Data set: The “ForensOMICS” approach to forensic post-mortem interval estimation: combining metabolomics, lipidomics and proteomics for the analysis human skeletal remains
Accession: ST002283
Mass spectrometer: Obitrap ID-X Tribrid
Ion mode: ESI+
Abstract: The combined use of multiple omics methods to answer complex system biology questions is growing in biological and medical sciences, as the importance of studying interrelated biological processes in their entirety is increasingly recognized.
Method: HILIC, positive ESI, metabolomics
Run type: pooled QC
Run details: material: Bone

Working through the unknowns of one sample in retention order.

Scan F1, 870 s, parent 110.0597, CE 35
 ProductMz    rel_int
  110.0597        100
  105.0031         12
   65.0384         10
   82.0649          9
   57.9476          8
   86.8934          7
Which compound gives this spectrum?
Ion formula probably C6H8NO+.

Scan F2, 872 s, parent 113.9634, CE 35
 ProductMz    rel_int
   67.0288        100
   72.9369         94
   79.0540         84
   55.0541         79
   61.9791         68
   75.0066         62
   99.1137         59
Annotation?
Reads as iron adduct ion (FeC2H4NO+). A better scan would help confirm this. Estimated probability 0.95. The spectrum may be mixed.

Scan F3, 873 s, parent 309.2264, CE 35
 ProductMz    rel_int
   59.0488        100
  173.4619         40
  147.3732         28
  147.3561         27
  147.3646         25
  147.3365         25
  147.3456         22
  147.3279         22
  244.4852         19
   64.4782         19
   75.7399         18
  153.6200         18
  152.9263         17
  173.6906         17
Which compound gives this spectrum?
Ion formula probably C15H33O6+. A better scan would help confirm this. Much of the strong signal is not assigned to this ion.

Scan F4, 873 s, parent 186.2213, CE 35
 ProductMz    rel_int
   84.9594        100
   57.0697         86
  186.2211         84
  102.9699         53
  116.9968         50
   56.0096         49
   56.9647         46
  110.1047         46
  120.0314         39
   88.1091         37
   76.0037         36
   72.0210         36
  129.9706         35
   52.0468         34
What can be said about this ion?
Ion formula probably C12H28N+. A better scan would help confirm this. Much of the strong signal is not assigned to this ion.

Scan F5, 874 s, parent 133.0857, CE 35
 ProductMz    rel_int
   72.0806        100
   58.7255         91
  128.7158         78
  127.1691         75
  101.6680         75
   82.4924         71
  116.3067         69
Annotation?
Ion formula C6H13O3+; adduct and structure open. A better scan would help confirm this. Much of the strong signal is not assigned to this ion.

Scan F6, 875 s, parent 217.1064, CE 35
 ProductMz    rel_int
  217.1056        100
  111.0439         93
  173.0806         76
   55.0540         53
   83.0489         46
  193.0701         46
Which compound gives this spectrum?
Ion formula probably C10H17O5+. Estimated probability 0.62.
Peak assignments: 55.0540 C4H7+; 83.0489 C5H7O+; 111.0439 C6H7O2+; 173.0806 C8H13O4+ (loss of C2H4O); 217.1056 precursor

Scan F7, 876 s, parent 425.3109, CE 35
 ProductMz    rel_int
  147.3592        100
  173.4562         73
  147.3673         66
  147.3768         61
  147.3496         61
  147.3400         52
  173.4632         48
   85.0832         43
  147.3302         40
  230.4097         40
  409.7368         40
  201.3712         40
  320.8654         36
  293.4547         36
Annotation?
Ion formula probably C21H45O8+. A better scan would help confirm this. Much of the strong signal is not assigned to this ion.

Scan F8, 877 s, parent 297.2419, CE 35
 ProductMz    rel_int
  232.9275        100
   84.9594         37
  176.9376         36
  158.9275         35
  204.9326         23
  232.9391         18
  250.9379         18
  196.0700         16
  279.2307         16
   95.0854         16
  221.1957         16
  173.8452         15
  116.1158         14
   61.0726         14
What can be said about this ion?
Reads as inorganic or metal-containing ion. Estimated probability 0.80.

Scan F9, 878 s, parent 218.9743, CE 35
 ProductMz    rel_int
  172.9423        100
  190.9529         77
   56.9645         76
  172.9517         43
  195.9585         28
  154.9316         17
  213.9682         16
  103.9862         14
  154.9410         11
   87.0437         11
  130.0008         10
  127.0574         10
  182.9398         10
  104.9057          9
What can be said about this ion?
Reads as inorganic or metal-containing ion. Estimated probability 0.80.

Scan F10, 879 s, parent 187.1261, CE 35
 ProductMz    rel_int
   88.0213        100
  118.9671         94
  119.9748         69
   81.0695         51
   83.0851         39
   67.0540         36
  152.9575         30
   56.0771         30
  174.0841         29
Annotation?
Ion formula C9H19N2S+; adduct and structure open. A better scan would help confirm this. Much of the strong signal is not assigned to this ion. The spectrum may be mixed.

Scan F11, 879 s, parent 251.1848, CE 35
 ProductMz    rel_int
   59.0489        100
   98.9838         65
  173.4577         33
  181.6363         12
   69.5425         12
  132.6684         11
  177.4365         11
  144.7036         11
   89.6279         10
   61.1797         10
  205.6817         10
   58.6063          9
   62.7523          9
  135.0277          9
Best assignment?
Ion formula probably C12H27O5+. Much of the strong signal is not assigned to this ion. The spectrum may be mixed.

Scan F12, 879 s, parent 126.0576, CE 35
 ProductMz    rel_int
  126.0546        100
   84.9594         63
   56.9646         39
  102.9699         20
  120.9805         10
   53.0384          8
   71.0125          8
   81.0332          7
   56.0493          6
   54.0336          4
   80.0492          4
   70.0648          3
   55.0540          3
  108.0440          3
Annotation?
Ion formula probably C6H8NO2+. Much of the strong signal is not assigned to this ion. The spectrum may be mixed.

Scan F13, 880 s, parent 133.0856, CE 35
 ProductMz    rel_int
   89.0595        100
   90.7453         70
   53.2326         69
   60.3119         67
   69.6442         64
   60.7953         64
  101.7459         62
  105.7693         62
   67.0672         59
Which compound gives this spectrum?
Ion formula C6H13O3+; adduct and structure open. A better scan would help confirm this. Much of the strong signal is not assigned to this ion.

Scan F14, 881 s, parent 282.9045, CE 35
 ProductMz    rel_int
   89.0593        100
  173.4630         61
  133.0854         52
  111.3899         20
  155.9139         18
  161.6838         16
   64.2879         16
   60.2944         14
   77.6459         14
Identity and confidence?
Reads as inorganic or metal-containing ion. A better scan would help confirm this. Estimated probability 0.78. The spectrum may be mixed.

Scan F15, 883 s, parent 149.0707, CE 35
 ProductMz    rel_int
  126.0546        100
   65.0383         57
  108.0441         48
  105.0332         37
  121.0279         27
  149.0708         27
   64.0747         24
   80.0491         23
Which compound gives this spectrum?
Ion formula probably C8H9N2O+. Estimated probability 0.84. The spectrum may be mixed.
Peak assignments: 65.0383 C5H5+ (loss of C3H4N2O); 80.0491 C5H6N+ (loss of C3H3NO); 105.0332 C7H5O+ (loss of CH4N2); 108.0441 C6H6NO+ (loss of C2H3N); 149.0708 precursor

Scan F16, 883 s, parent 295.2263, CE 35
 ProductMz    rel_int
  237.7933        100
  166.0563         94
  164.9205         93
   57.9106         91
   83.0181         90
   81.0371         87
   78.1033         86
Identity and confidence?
Ion formula C18H31O3+; adduct and structure open. A better scan would help confirm this. Much of the strong signal is not assigned to this ion.

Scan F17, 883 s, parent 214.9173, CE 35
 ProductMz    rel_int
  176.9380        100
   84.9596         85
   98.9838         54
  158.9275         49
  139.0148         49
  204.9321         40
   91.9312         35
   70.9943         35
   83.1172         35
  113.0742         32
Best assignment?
Reads as inorganic or metal-containing ion. Estimated probability 0.80.

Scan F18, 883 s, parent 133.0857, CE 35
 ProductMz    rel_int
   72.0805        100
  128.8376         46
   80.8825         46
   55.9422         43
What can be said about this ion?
Ion formula probably C6H13O3+. Much of the strong signal is not assigned to this ion.

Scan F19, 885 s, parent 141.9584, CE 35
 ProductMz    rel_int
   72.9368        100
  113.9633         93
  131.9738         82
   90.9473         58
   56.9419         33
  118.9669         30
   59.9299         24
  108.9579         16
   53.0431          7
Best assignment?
Reads as inorganic or metal-containing ion. Estimated probability 0.80.

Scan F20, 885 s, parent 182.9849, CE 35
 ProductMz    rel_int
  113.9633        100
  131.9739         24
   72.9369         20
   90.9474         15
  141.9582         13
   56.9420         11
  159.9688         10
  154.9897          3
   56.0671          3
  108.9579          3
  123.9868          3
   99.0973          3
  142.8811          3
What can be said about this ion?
Reads as inorganic or metal-containing ion. Estimated probability 0.80.

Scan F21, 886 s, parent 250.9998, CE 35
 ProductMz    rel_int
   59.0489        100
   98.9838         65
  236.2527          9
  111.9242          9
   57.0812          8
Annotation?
Tentatively Bis-(1-chloro-2-propyl) phosphate, CC(CCl)OP(=O)(O)OC(C)CCl (C6H13Cl2O4P, [M+H]+). Estimated probability 0.54. The spectrum may be mixed.
Ranked candidates for C6H13Cl2O4P [M+H]+: Bis-(1-chloro-2-propyl) phosphate, CC(CCl)OP(=O)(O)OC(C)CCl: 0.54; something else: 0.46
Peak assignments: 59.0489 C3H7O+

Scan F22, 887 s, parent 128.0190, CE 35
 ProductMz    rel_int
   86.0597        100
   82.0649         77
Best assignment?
Reads as inorganic or metal-containing ion. A better scan would help confirm this. Estimated probability 0.78.

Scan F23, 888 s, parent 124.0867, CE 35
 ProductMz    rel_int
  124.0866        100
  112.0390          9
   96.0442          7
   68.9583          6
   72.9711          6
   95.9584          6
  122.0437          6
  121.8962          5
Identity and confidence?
Ion formula probably C6H10N3+.

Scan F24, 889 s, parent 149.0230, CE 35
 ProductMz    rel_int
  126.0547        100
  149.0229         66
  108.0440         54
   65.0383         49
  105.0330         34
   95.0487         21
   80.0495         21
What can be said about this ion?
Ion formula probably C8H5O3+. Much of the strong signal is not assigned to this ion. The spectrum may be mixed.

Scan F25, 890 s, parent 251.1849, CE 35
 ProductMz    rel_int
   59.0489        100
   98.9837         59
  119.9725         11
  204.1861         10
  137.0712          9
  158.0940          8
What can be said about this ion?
Ion formula C12H27O5+; adduct and structure open. A better scan would help confirm this. Estimated probability 0.91. The spectrum may be mixed.
Ranked candidates for C12H26O5 [M+H]+: Tetrapropylene glycol, CC(O)COC(C)COC(C)COC(C)CO: 0.30; something else: 0.70
Peak assignments: 59.0489 C3H7O+

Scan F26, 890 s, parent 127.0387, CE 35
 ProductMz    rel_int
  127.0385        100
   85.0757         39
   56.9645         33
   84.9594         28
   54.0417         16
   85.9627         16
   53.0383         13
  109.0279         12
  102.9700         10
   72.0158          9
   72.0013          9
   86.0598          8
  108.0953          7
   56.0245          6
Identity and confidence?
Ion formula probably C6H7O3+. The spectrum may be mixed.

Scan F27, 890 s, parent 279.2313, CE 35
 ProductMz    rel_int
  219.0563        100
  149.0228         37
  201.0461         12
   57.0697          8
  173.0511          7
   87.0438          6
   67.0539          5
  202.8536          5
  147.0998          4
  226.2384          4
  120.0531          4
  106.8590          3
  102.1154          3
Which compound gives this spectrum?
Ion formula C18H31O2+; adduct and structure open. A better scan would help confirm this. The spectrum may be mixed.

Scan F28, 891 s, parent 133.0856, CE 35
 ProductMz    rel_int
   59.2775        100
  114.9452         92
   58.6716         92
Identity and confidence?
Ion formula C6H13O3+; adduct and structure open. A better scan would help confirm this. Much of the strong signal is not assigned to this ion.

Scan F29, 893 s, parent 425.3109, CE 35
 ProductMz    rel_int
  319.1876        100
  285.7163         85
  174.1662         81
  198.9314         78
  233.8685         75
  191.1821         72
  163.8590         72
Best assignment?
Ion formula probably C21H45O8+. A better scan would help confirm this. Much of the strong signal is not assigned to this ion.
